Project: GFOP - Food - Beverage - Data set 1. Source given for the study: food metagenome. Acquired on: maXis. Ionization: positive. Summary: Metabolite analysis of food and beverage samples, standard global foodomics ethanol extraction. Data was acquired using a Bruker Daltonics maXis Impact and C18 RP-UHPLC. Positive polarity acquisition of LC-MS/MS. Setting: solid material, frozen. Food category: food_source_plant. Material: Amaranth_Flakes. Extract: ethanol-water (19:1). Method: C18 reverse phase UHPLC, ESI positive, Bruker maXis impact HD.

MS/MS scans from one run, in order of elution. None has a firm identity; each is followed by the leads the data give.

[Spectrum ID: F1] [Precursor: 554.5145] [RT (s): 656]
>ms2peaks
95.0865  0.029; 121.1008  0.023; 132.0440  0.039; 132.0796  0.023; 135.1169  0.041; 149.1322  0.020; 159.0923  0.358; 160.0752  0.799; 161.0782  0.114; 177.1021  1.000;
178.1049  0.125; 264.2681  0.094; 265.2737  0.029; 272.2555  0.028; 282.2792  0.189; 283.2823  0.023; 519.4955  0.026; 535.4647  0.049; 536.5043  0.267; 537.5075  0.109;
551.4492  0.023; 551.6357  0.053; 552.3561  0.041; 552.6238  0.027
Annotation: Ion C34H68NO4+, likely [M+H]+ of C34H67NO4; structure open. Much of the strong signal is not assigned to this ion.

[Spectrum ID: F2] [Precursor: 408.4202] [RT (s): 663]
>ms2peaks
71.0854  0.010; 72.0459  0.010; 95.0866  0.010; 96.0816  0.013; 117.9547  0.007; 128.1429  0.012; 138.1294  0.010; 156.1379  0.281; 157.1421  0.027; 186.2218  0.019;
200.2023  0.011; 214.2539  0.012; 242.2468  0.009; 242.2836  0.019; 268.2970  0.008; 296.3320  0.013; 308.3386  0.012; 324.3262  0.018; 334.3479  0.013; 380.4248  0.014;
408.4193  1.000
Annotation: Ion C27H54NO+, likely [M+H]+ of C27H53NO; structure open. Confidence 0.79.
Peak formulas, by exact mass: 96.0816: C6H10N+; 128.1429: C8H18N+; 156.1379: C9H18NO+; 186.2218: C12H28N+; 242.2836: C16H36N+; 296.3320: C20H42N+; 324.3262: C21H42NO+ (loss of C6H12); 334.3479: C23H44N+ (loss of C4H10O); 380.4248: C26H54N+ (loss of CO); 408.4193: C27H54NO+ (precursor)

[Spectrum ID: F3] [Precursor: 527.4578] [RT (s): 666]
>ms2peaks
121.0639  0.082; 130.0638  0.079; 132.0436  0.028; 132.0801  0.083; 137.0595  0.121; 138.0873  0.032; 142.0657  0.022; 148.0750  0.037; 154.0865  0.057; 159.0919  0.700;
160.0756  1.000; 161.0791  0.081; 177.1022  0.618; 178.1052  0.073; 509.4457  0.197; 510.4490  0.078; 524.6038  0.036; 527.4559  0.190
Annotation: [M+H]+ of C34H58N2O2; probably N-lignoceroyl-5-hydroxytryptamide, CCCCCCCCCCCCCCCCCCCCCCCC(=O)NCCc1c[nH]c2ccc(O)cc12 or a near isomer. Class: Indoles and derivatives. Confidence 0.79.
Ranked candidates for C34H58N2O2 [M+H]+: N-lignoceroyl-5-hydroxytryptamide, CCCCCCCCCCCCCCCCCCCCCCCC(=O)NCCc1c[nH]c2ccc(O)cc12 (0.79); none of these (0.21)
Peak formulas, by exact mass: 121.0639: C8H9O+; 132.0801: C9H10N+; 137.0595: C8H9O2+; 154.0865: C8H12NO2+; 159.0919: C10H11N2+; 160.0756: C10H10NO+; 177.1022: C10H13N2O+; 509.4457: C34H57N2O+ (loss of H2O); 527.4559: C34H59N2O2+ (precursor)

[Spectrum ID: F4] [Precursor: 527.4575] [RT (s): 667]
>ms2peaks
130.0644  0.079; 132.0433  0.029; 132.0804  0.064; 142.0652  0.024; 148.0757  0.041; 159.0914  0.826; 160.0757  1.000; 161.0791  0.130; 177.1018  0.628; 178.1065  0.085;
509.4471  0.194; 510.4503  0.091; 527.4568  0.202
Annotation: [M+H]+ of C34H58N2O2; probably N-lignoceroyl-5-hydroxytryptamide, CCCCCCCCCCCCCCCCCCCCCCCC(=O)NCCc1c[nH]c2ccc(O)cc12 or a near isomer. Class: Indoles and derivatives. Confidence 0.79.
Ranked candidates for C34H58N2O2 [M+H]+: N-lignoceroyl-5-hydroxytryptamide, CCCCCCCCCCCCCCCCCCCCCCCC(=O)NCCc1c[nH]c2ccc(O)cc12 (0.79); none of these (0.21)
Peak formulas, by exact mass: 130.0644: C9H8N+; 132.0804: C9H10N+; 148.0757: C9H10NO+; 159.0914: C10H11N2+; 160.0757: C10H10NO+; 177.1018: C10H13N2O+; 509.4471: C34H57N2O+ (loss of H2O); 527.4568: C34H59N2O2+ (precursor)

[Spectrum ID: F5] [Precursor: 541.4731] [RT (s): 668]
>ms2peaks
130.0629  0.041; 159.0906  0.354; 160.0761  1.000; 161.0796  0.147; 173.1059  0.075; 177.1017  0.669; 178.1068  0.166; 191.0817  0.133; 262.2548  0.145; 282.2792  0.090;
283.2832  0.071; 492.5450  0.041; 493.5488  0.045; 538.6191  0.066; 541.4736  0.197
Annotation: Ion C35H61N2O2+, likely [M+H]+ of C35H60N2O2; structure open. A better scan would help confirm this. Confidence 0.71.
Ranked candidates for C35H60N2O2 [M+H]+: CCCCCCCC(O)CCCCCCCCCCCCCCCCC(=O)NCCc1c[nH]c2ccccc12 (in silico) (0.04); CCCCCCCCCCCCCCCCCCC(O)CCCCCC(=O)NCCc1c[nH]c2ccccc12 (in silico) (0.03); O=C(CCCCCCCCCCCCCCCCCCCCCCCCO)NCCc1c[nH]c2ccccc12 (in silico) (0.03); none of these (0.90)
Peak formulas, by exact mass: 159.0906: C10H11N2+; 160.0761: C10H10NO+; 177.1017: C10H13N2O+; 191.0817: C10H11N2O2+; 282.2792: C18H36NO+; 541.4736: C35H61N2O2+ (precursor)

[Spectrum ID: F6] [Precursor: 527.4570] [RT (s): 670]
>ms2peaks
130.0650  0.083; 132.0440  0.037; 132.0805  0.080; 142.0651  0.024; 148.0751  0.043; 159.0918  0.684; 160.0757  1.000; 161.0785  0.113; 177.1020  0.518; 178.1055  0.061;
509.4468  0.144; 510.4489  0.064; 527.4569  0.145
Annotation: [M+H]+ of C34H58N2O2; probably N-lignoceroyl-5-hydroxytryptamide, CCCCCCCCCCCCCCCCCCCCCCCC(=O)NCCc1c[nH]c2ccc(O)cc12 or a near isomer. Class: Indoles and derivatives. Confidence 0.79.
Ranked candidates for C34H58N2O2 [M+H]+: N-lignoceroyl-5-hydroxytryptamide, CCCCCCCCCCCCCCCCCCCCCCCC(=O)NCCc1c[nH]c2ccc(O)cc12 (0.79); none of these (0.21)
Peak formulas, by exact mass: 130.0650: C9H8N+; 132.0805: C9H10N+; 148.0751: C9H10NO+; 159.0918: C10H11N2+; 160.0757: C10H10NO+; 177.1020: C10H13N2O+; 509.4468: C34H57N2O+ (loss of H2O); 527.4569: C34H59N2O2+ (precursor)

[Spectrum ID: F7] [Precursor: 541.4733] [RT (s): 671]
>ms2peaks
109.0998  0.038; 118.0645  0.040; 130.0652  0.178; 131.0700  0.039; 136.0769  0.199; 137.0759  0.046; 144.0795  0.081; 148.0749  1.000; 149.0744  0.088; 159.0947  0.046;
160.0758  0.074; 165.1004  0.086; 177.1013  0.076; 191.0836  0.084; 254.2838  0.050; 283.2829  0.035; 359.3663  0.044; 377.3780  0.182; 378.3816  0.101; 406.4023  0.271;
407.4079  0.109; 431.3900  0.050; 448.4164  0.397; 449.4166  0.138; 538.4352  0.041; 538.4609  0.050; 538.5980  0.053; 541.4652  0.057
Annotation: Ion formula probably C35H61N2O2+. Confidence 0.54.
Peak formulas, by exact mass: 130.0652: C9H8N+; 148.0749: C9H10NO+; 160.0758: C10H10NO+; 177.1013: C10H13N2O+; 254.2838: C17H36N+; 359.3663: C26H47+; 377.3780: C26H49O+; 406.4023: C27H52NO+; 448.4164: C29H54NO2+ (loss of C6H7N)

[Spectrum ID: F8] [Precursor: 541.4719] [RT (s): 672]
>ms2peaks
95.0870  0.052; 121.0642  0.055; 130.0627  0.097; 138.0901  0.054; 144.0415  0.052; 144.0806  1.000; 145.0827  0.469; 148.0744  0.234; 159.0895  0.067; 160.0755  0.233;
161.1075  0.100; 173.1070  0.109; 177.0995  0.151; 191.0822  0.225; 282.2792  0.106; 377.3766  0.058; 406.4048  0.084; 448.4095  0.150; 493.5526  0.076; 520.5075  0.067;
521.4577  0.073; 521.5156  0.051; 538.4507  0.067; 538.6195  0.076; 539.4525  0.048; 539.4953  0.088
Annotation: Ion C35H61N2O2+, likely [M+H]+ of C35H60N2O2; structure open. Confidence 0.76.
Ranked candidates for C35H60N2O2 [M+H]+: CCCCCCCC(O)CCCCCCCCCCCCCCCCC(=O)NCCc1c[nH]c2ccccc12 (in silico) (0.06); CCCCCCCCCCCCCCCCCCC(O)CCCCCC(=O)NCCc1c[nH]c2ccccc12 (in silico) (0.06); O=C(CCCCCCCCCCCCCCCCCCCCCCCCO)NCCc1c[nH]c2ccccc12 (in silico) (0.05); none of these (0.83)
Peak formulas, by exact mass: 121.0642: C8H9O+; 144.0806: C10H10N+; 160.0755: C10H10NO+; 161.1075: C10H13N2+; 173.1070: C11H13N2+; 191.0822: C10H11N2O2+; 282.2792: C18H36NO+; 377.3766: C26H49O+; 406.4048: C27H52NO+

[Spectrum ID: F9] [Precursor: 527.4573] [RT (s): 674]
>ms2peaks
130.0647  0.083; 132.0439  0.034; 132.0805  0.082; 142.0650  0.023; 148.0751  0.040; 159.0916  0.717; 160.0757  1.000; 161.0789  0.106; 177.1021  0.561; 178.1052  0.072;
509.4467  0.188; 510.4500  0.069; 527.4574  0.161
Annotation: [M+H]+ of C34H58N2O2; probably N-lignoceroyl-5-hydroxytryptamide, CCCCCCCCCCCCCCCCCCCCCCCC(=O)NCCc1c[nH]c2ccc(O)cc12 or a near isomer. Confidence 0.79.
Ranked candidates for C34H58N2O2 [M+H]+: N-lignoceroyl-5-hydroxytryptamide, CCCCCCCCCCCCCCCCCCCCCCCC(=O)NCCc1c[nH]c2ccc(O)cc12 (0.79); none of these (0.21)
Peak formulas, by exact mass: 130.0647: C9H8N+; 132.0805: C9H10N+; 148.0751: C9H10NO+; 159.0916: C10H11N2+; 160.0757: C10H10NO+; 177.1021: C10H13N2O+; 509.4467: C34H57N2O+ (loss of H2O); 527.4574: C34H59N2O2+ (precursor)

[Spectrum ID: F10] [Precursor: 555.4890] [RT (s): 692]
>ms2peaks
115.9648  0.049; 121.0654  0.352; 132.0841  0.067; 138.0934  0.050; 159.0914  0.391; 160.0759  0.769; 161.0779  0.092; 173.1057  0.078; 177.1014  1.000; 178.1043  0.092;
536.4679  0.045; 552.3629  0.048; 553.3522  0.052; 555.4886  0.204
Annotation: [M+H]+ of C36H62N2O2; probably N-[2-(5-hydroxy-1H-indol-3-yl)ethyl]hexacosanamide, CCCCCCCCCCCCCCCCCCCCCCCCCC(=O)NCCc1c[nH]c2ccc(O)cc12 or a near isomer. Class: Indoles and derivatives. Confidence 0.74.
Ranked candidates for C36H62N2O2 [M+H]+: N-[2-(5-hydroxy-1H-indol-3-yl)ethyl]hexacosanamide, CCCCCCCCCCCCCCCCCCCCCCCCCC(=O)NCCc1c[nH]c2ccc(O)cc12 (0.74); none of these (0.26)
Peak formulas, by exact mass: 121.0654: C8H9O+; 159.0914: C10H11N2+; 160.0759: C10H10NO+; 177.1014: C10H13N2O+; 555.4886: C36H63N2O2+ (precursor)

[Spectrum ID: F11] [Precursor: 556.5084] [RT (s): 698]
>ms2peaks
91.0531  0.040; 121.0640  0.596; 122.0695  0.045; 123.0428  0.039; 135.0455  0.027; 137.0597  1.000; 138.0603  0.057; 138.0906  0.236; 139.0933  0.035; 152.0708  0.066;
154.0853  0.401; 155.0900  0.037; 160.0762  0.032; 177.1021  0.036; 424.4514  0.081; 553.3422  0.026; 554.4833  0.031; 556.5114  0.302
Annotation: Ion C37H66NO2+, likely [M+H]+ of C37H65NO2; structure open. Confidence 0.77.
Peak formulas, by exact mass: 121.0640: C8H9O+; 137.0597: C8H9O2+; 138.0906: C8H12NO+; 152.0708: C8H10NO2+; 154.0853: C8H12NO2+; 424.4514: C28H58NO+; 556.5114: C37H66NO2+ (precursor)

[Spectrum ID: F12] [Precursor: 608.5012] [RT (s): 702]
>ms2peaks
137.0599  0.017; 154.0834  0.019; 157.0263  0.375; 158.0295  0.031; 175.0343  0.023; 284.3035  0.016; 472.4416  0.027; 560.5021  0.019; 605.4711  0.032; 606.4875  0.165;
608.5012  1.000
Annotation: Tentatively the lipid FA 30:1 amide of dopamine (C38H67NO3, [M+Na]+). Another ion of the same compound would help confirm this. Confidence 0.69.
Peak formulas, by exact mass: 137.0599: C8H9O2+; 154.0834: C6H13NNaO2+; 157.0263: C8H6NaO2+; 608.5012: C38H67NNaO3+ (precursor)

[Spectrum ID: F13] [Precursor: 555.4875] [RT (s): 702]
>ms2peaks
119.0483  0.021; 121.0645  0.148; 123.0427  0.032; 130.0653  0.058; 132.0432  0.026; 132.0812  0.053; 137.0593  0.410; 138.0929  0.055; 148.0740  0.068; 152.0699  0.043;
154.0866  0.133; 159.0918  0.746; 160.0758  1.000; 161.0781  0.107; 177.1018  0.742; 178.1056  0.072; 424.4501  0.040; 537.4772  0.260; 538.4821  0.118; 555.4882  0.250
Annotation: [M+H]+ of C36H62N2O2; probably N-[2-(5-hydroxy-1H-indol-3-yl)ethyl]hexacosanamide, CCCCCCCCCCCCCCCCCCCCCCCCCC(=O)NCCc1c[nH]c2ccc(O)cc12 or a near isomer. Class: Indoles and derivatives. Confidence 0.75.
Ranked candidates for C36H62N2O2 [M+H]+: N-[2-(5-hydroxy-1H-indol-3-yl)ethyl]hexacosanamide, CCCCCCCCCCCCCCCCCCCCCCCCCC(=O)NCCc1c[nH]c2ccc(O)cc12 (0.75); none of these (0.25)
Peak formulas, by exact mass: 121.0645: C8H9O+; 130.0653: C9H8N+; 132.0812: C9H10N+; 137.0593: C8H9O2+; 152.0699: C8H10NO2+; 154.0866: C8H12NO2+; 159.0918: C10H11N2+; 160.0758: C10H10NO+; 177.1018: C10H13N2O+; 424.4501: C28H58NO+; 537.4772: C36H61N2O+ (loss of H2O); 555.4882: C36H63N2O2+ (precursor)

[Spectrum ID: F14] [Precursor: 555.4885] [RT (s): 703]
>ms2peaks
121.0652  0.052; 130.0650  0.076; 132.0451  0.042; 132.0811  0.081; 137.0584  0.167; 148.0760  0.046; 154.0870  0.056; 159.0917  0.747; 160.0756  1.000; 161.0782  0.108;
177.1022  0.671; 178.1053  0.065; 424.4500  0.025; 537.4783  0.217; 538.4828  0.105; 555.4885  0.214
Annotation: [M+H]+ of C36H62N2O2; probably N-[2-(5-hydroxy-1H-indol-3-yl)ethyl]hexacosanamide, CCCCCCCCCCCCCCCCCCCCCCCCCC(=O)NCCc1c[nH]c2ccc(O)cc12 or a near isomer. Class: Indoles and derivatives. Confidence 0.76.
Ranked candidates for C36H62N2O2 [M+H]+: N-[2-(5-hydroxy-1H-indol-3-yl)ethyl]hexacosanamide, CCCCCCCCCCCCCCCCCCCCCCCCCC(=O)NCCc1c[nH]c2ccc(O)cc12 (0.76); none of these (0.24)
Peak formulas, by exact mass: 121.0652: C8H9O+; 130.0650: C9H8N+; 132.0451: C8H6NO+; 132.0811: C9H10N+; 148.0760: C9H10NO+; 154.0870: C8H12NO2+; 159.0917: C10H11N2+; 160.0756: C10H10NO+; 177.1022: C10H13N2O+; 537.4783: C36H61N2O+ (loss of H2O); 555.4885: C36H63N2O2+ (precursor)

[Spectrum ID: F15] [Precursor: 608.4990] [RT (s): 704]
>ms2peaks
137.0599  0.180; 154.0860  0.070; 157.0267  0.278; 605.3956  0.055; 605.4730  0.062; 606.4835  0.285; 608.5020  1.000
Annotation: Ion formula probably C38H67NNaO3+. Another ion of the same compound would help confirm this. Confidence 0.82.
Peak formulas, by exact mass: 137.0599: C8H9O2+; 154.0860: C8H12NO2+; 157.0267: C8H6NaO2+; 608.5020: C38H67NNaO3+ (precursor)

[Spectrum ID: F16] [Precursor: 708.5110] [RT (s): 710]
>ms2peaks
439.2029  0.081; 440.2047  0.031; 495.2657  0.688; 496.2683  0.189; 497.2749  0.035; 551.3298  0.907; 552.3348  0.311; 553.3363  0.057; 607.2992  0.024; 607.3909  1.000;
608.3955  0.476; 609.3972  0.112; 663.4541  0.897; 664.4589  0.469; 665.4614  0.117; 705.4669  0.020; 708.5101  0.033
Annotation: Formula candidates: C44H71NO4P+ (71% of fragment height). Neutral losses: C2H7N to 663.4541.

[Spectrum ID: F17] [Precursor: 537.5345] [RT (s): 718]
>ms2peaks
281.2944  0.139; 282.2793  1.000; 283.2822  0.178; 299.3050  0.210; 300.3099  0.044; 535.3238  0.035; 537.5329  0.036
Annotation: [M+H]+ of C34H68N2O2; a weak lead is N-[2-(hexadecanoylamino)ethyl]hexadecanamide, CCCCCCCCCCCCCCCC(=O)NCCNC(=O)CCCCCCCCCCCCCCC or something close to it. Class: Fatty Acyls. Confidence 0.68.
Ranked candidates for C34H68N2O2 [M+H]+: N-[2-(hexadecanoylamino)ethyl]hexadecanamide, CCCCCCCCCCCCCCCC(=O)NCCNC(=O)CCCCCCCCCCCCCCC (0.68); none of these (0.32)
Peak formulas, by exact mass: 281.2944: C18H37N2+; 282.2793: C18H36NO+; 299.3050: C18H39N2O+; 537.5329: C34H69N2O2+ (precursor)

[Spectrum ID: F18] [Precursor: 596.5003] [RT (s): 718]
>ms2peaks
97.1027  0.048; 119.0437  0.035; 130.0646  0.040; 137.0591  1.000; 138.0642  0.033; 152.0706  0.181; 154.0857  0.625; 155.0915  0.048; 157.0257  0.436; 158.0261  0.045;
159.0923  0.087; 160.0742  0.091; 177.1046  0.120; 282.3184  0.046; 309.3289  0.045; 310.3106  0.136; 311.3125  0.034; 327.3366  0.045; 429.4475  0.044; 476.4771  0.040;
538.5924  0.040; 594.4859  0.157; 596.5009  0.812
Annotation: [M+Na]+ of C37H67NO3; probably CCCCCCCCCCCCCCCCCCCCCCCCCCCCC(=O)NCCc1ccc(O)c(O)c1 or a near isomer. Class: Phenols. Another ion of the same compound would help confirm this. Confidence 0.76.
Peak formulas, by exact mass: 137.0591: C8H9O2+; 152.0706: C8H10NO2+; 154.0857: C8H12NO2+; 157.0257: C8H6NaO2+; 310.3106: C20H40NO+; 596.5009: C37H67NNaO3+ (precursor)

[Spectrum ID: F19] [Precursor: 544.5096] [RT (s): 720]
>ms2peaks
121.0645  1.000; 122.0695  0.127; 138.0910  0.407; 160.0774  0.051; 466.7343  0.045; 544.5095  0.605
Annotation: [M+H]+ of C36H65NO2; a weak lead is N-[2-(4-hydroxyphenyl)ethyl]octacosanamide, CCCCCCCCCCCCCCCCCCCCCCCCCCCC(=O)NCCc1ccc(O)cc1 or something close to it. Class: Phenols. Confidence 0.56.
Ranked candidates for C36H65NO2 [M+H]+: N-[2-(4-hydroxyphenyl)ethyl]octacosanamide, CCCCCCCCCCCCCCCCCCCCCCCCCCCC(=O)NCCc1ccc(O)cc1 (0.56); none of these (0.44)
Peak formulas, by exact mass: 121.0645: C8H9O+; 138.0910: C8H12NO+; 544.5095: C36H66NO2+ (precursor)
